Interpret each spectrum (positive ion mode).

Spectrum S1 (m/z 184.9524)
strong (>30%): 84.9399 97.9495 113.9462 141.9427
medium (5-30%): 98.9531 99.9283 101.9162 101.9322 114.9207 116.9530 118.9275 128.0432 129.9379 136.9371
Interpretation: Likely inorganic or metal-containing ion. It comes off at 122 s.

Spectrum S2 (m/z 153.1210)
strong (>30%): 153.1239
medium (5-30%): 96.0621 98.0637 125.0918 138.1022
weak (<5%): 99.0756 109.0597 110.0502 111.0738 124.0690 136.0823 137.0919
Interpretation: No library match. Formula: undetermined. Precursor loses C3H6 to 111.0738. It comes off at 405 s.

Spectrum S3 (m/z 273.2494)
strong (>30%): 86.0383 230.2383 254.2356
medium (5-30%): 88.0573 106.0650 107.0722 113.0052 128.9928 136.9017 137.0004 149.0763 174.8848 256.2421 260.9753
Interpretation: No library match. Formula: undetermined. It comes off at 261 s.

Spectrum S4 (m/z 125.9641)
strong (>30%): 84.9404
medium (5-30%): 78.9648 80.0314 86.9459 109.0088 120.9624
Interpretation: Likely inorganic or metal-containing ion. It comes off at 96 s.

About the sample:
Acquired on: maXis
Method: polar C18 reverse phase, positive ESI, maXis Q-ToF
Run type: blank
Data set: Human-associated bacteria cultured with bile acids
